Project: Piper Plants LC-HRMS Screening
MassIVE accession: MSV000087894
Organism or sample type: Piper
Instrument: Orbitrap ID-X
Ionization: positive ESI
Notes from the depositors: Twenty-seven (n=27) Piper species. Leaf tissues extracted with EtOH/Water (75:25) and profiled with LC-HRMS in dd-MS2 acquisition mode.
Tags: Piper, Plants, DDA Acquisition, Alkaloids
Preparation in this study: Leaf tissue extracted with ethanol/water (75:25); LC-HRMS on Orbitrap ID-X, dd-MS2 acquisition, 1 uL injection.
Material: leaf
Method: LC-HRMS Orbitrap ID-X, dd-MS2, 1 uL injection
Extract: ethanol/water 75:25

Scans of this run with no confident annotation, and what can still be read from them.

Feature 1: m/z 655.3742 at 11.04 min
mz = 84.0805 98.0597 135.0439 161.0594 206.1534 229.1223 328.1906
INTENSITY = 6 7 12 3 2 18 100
annotation = [C5H10N+] [C5H8NO+] [C8H7O2+] - - [C15H17O2+] [C20H26NO3+]
Assignment: [2M+H]+ of C20H25NO3; best candidate, uncertain: Piperamide-C9:2, O=C(C=CCCCCC=Cc1ccc2c(c1)OCO2)N1CCCC1. Another ion of the same compound would help confirm this. Estimated probability 0.56.

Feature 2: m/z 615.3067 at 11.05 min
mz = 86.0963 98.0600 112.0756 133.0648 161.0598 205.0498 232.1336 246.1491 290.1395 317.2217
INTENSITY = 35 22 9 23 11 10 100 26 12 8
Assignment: Fragments with one fitting formula: 112.0756 C6H10NO+, 98.0600 C5H8NO+, 86.0963 C5H12N+. Commonly read as 86.0963 (leucine or isoleucine immonium), though other structures fit. Formula candidates: C36H43N2O7+ (100% of fragment height).

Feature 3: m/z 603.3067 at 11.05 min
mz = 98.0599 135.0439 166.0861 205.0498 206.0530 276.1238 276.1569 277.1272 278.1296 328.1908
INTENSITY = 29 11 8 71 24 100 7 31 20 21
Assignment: Fragments with one fitting formula: 98.0599 C5H8NO+. Formula candidates: C35H43N2O7+ (94% of fragment height).

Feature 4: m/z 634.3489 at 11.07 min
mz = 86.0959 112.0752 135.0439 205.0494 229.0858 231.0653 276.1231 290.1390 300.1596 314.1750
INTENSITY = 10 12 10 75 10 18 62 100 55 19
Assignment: Fragments with one fitting formula: 86.0959 C5H12N+. Formula candidates: C36H48N3O7+ (95% of fragment height).

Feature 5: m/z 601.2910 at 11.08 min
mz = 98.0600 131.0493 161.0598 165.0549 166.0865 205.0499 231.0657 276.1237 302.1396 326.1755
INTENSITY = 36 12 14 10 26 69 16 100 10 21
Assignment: Fragments with one fitting formula: 166.0865 C9H12NO2+, 98.0600 C5H8NO+. Formula candidates: C35H41N2O7+ (98% of fragment height).

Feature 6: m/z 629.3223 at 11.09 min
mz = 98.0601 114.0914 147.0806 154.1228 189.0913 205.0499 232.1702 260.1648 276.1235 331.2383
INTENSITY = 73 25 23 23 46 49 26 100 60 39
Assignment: Fragments with one fitting formula: 154.1228 C9H16NO+, 114.0914 C6H12NO+, 98.0601 C5H8NO+. Formula candidates: C37H45N2O7+ (100% of fragment height).

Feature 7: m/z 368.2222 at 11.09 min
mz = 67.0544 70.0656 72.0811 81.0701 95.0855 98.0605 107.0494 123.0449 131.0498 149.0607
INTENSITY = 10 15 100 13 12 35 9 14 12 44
annotation = [C5H7+] [C4H8N+] [C4H10N+] [C6H9+] [C7H11+] [C5H8NO+] [C7H7O+] [C7H7O2+] [C9H7O+] -
Assignment: Best ion formula, uncertain: C23H30NO3+. Estimated probability 0.61.

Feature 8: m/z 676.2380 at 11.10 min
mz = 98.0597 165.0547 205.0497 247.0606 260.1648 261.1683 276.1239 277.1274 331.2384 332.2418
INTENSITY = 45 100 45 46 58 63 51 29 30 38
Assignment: Fragments with one fitting formula: 98.0597 C5H8NO+.

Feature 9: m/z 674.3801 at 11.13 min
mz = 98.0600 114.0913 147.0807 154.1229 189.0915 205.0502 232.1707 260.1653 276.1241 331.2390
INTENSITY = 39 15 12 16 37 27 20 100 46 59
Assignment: Fragments with one fitting formula: 154.1229 C9H16NO+, 114.0913 C6H12NO+, 98.0600 C5H8NO+.

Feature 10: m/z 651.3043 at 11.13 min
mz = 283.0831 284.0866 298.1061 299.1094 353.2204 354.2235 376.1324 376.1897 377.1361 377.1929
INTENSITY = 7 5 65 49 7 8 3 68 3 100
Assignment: Formula candidates: C37H44N2NaO7+ (100% of fragment height).

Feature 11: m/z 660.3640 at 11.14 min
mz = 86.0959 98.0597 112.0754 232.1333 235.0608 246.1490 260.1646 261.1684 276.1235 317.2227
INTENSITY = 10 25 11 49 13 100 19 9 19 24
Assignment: Fragments with one fitting formula: 112.0754 C6H10NO+, 98.0597 C5H8NO+, 86.0959 C5H12N+.

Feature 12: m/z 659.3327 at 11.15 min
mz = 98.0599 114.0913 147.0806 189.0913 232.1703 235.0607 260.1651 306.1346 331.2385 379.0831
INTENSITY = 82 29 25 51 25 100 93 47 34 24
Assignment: Fragments with one fitting formula: 114.0913 C6H12NO+, 98.0599 C5H8NO+. Formula candidates: C38H47N2O8+ (93% of fragment height).

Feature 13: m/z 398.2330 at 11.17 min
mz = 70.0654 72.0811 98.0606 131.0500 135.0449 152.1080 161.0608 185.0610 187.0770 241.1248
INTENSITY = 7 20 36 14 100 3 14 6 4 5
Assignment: Fragments with one fitting formula: 98.0606 C5H8NO+, 72.0811 C4H10N+, 70.0654 C4H8N+.

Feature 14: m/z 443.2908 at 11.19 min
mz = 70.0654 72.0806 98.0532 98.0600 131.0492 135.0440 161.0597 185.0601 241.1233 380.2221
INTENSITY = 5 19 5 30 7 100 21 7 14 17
annotation = [C4H8N+] [C4H10N+] - [C5H8NO+] [C9H7O+] [C8H7O2+] [C10H9O2+] [C12H9O2+] - [C24H30NO3+ loss of C2H9NO]
Assignment: Likely formula C26H38N2O4 ([M+H]+, ion C26H39N2O4+). Estimated probability 0.70.
Structure candidates for C26H38N2O4 [M+H]+, most likely first: COc1ccc(C(=O)NC2CCC3(C)CCC(C(C)C(=O)NC4CC4)C(O)C3C2C)cc1: 14%; something else: 86%

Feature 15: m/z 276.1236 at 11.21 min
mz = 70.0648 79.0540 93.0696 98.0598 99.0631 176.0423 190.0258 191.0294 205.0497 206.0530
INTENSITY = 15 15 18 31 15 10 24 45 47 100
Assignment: Ion formula C15H18NO4+; adduct and structure open. Much of the strong signal is not assigned to this ion.

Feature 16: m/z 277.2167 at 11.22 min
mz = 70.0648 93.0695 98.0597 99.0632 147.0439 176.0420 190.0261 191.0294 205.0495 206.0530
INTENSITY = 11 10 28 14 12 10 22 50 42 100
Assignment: Fragments with one fitting formula: 93.0695 C7H9+, 70.0648 C4H8N+.

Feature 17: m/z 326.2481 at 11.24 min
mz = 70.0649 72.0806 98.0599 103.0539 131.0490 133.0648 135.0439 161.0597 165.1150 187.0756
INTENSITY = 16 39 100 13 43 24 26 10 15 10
annotation = [C4H8N+] [C4H10N+] [C5H8NO+] [C8H7+] [C9H7O+] [C9H9O+] - - [C10H15NO+•] -
Assignment: Tentatively the lipid FA 18:6 amide of pyrrolidine (C22H31NO, [M+H]+). Estimated probability 0.80.

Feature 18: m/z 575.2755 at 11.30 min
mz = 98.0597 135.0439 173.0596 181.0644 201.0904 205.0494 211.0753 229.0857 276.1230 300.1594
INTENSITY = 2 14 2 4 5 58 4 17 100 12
annotation = - [C8H7O2+] - [C13H9O+] [C13H13O2+] [C11H9O4+] - [C14H13O3+] [C15H18NO4+] [C18H22NO3+]
Assignment: Best ion formula, uncertain: C33H39N2O7+. Estimated probability 0.51.

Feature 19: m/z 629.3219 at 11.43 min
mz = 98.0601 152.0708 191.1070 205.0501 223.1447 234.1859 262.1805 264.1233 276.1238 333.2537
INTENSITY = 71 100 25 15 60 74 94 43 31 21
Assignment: Fragments with one fitting formula: 152.0708 C8H10NO2+, 98.0601 C5H8NO+. Formula candidates: C37H45N2O7+ (97% of fragment height).

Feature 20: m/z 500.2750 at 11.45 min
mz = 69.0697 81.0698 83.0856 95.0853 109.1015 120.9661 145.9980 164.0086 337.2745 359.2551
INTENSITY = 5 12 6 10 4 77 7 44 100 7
annotation = [C5H9+] [C6H9+] [C6H11+] [C7H11+] [C8H13+] - [C2H6NNaO3P+] [C2H8NNaO4P+] [C21H37O3+] [C21H36NaO3+]
Assignment: Probably LPE 18:2, C23H44NO7P, as [M+Na]+. Estimated probability 0.89.

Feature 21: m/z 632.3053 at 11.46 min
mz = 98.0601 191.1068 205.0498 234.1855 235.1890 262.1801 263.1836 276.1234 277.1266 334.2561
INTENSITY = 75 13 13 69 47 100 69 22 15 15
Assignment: Fragments with one fitting formula: 98.0601 C5H8NO+.

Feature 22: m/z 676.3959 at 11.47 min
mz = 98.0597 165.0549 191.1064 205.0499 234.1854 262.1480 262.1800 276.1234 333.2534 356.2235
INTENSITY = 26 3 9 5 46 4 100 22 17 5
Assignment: Fragments with one fitting formula: 98.0597 C5H8NO+. Formula candidates: C39H54N3O7+ (85% of fragment height).

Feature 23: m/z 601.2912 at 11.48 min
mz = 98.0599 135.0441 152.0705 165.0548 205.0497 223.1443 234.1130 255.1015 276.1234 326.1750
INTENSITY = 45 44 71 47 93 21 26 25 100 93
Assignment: Fragments with one fitting formula: 152.0705 C8H10NO2+, 98.0599 C5H8NO+. Formula candidates: C35H41N2O7+ (100% of fragment height).

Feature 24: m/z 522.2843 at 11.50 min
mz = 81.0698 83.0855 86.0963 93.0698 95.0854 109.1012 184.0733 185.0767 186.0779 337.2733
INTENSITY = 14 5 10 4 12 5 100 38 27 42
annotation = [C6H9+] [C6H11+] [C5H12N+] - [C7H11+] [C8H13+] [C5H15NO4P+] - - [C21H37O3+]
Assignment: Tentatively the lipid LPS 18:2 (C24H44NO9P, [M+H]+). Estimated probability 0.51.

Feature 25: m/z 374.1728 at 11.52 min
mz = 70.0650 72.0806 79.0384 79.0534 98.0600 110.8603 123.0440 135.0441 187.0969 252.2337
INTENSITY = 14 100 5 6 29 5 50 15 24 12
annotation = [C4H8N+] [C4H10N+] [C2H7O3+] [C6H7+] [C5H8NO+] - [C7H7O2+] [C8H7O2+] [C10H14NNaO+•] -
Assignment: Likely formula C22H25NO3 ([M+Na]+, ion C22H25NNaO3+). Class: Benzodioxoles. Another ion of the same compound would help confirm this. Estimated probability 0.82.

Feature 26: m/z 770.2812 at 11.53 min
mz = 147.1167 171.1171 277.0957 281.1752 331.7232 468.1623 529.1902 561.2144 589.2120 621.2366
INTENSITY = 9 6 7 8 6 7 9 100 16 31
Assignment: Fragments with one fitting formula: 171.1171 C13H15+, 147.1167 C11H15+.

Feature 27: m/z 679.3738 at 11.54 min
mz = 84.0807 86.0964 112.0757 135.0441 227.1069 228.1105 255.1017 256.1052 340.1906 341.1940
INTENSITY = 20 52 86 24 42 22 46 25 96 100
annotation = [C5H10N+] [C5H12N+] [C6H10NO+] [C8H7O2+] [C15H15O2+] [C10H16N2O4+•] [C16H15O3+] [C11H16N2O5+•] [C21H26NO3+] -
Assignment: Likely formula C21H25NO3 ([2M+H]+, ion C42H51N2O6+). Another ion of the same compound would help confirm this. Estimated probability 0.77.

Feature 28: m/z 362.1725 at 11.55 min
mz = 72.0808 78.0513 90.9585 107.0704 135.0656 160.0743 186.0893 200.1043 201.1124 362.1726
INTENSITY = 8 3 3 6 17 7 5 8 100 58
annotation = [C4H10N+] - - [C4H11O3+] - - [C10H13NNaO+] [C11H15NNaO+] [C11H16NNaO+•] [C21H25NNaO3+ (precursor)]
Assignment: [M+Na]+ of C21H25NO3; best candidate, uncertain: Dehydropipernonaline, O=C(C=CC=CCCC=Cc1ccc2c(c1)OCO2)N1CCCCC1. Class: Benzodioxoles. Another ion of the same compound would help confirm this. Estimated probability 0.57.

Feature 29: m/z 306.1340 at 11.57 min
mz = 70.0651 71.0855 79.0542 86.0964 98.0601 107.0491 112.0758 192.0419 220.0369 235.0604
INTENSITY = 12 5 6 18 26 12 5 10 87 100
annotation = [C4H8N+] [C5H11+] [C6H7+] [C5H12N+] [C5H8NO+] [C7H7O+] [C6H10NO+] - [C11H8O5+•] [C12H11O5+ loss of C4H9N]
Assignment: Tentatively COc1c(C=CC(=O)N2CCCC2)cc2c(c1OC)OCO2 or a related isomer (C16H19NO5, [M+H]+). Estimated probability 0.50.
Structure candidates for C16H19NO5 [M+H]+, most likely first: COc1c(C=CC(=O)N2CCCC2)cc2c(c1OC)OCO2: 28%; COc1cc(C=CC(=O)N2CCCC2)c(OC)c2c1OCO2: 28%; something else: 44%

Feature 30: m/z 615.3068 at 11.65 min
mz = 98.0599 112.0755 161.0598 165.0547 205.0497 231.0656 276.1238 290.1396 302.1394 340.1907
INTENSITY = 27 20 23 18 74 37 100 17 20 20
annotation = [C5H8NO+] [C6H10NO+] [C10H9O2+] [C9H9O3+] [C11H9O4+] [C13H11O4+] [C15H18NO4+] [C16H20NO4+] [C17H20NO4+] [C21H26NO3+]
Assignment: Likely formula C36H42N2O7 ([M+H]+, ion C36H43N2O7+). Estimated probability 0.76.

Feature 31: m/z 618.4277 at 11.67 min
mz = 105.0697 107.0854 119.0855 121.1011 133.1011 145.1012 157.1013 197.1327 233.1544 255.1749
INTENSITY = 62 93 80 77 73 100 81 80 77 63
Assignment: Fragments with one fitting formula: 157.1013 C12H13+, 145.1012 C11H13+, 133.1011 C10H13+, 121.1011 C9H13+, 119.0855 C9H11+, 107.0854 C8H11+, 105.0697 C8H9+. Formula candidates: C38H56N3O4+ (100% of fragment height).

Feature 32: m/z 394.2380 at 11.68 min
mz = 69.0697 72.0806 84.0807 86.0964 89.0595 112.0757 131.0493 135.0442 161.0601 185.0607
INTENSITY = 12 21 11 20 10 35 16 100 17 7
annotation = [C5H9+] [C4H10N+] [C5H10N+] [C5H12N+] - [C6H10NO+] [C9H7O+] [C8H7O2+] [C10H9O2+] -
Assignment: Likely formula C25H31NO3 ([M+H]+, ion C25H32NO3+). Class: Benzodioxoles. Estimated probability 0.83.

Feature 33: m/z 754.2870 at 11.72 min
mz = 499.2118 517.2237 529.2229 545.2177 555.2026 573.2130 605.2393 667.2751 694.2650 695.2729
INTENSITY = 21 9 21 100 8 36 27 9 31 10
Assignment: Mass differences fit C2H4O2 to 694.2650. Formula candidates: C42H44NO12+ (90% of fragment height).

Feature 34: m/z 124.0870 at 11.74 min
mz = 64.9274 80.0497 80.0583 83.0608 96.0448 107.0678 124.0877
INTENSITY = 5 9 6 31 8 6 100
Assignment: Fragments with one fitting formula: 83.0608 C4H7N2+, 80.0497 C5H6N+. Formula candidates: C6H10N3+ (46% of fragment height).
